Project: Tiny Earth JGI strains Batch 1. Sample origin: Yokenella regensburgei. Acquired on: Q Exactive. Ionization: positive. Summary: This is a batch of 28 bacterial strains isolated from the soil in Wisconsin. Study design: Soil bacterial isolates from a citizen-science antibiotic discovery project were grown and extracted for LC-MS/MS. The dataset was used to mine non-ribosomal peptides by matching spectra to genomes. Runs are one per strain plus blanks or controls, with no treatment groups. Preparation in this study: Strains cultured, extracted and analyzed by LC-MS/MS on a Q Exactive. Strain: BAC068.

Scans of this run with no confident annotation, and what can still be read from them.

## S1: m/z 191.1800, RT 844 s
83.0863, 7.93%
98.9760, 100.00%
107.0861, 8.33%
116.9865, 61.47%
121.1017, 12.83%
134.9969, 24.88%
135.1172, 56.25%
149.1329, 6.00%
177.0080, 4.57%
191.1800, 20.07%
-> Tentative composition C14H23+. Much of the strong signal is not assigned to this ion.

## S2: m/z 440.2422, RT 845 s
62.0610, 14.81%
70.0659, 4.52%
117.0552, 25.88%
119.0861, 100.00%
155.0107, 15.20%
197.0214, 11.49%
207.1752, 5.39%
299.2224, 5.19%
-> Fragments with one fitting formula: 119.0861 C9H11+, 117.0552 C5H9O3+. No confident formula. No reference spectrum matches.

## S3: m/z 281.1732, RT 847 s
95.0863, 5.12% = C7H11+
107.0862, 4.49% = C8H11+
111.0058, 6.26% = C3H4NaO3+
133.0654, 13.72% = C9H9O+
135.0809, 13.82% = C9H11O+
139.9137, 4.34%
144.0449, 3.33%
144.1497, 3.08%
173.1295, 3.14%
195.2166, 2.81%
263.1617, 5.66%
267.1448, 6.63%
281.1731, 100.00% = C14H26NaO4+ precursor
-> Tentative composition C14H26NaO4+. Another ion of the same compound would help confirm this.
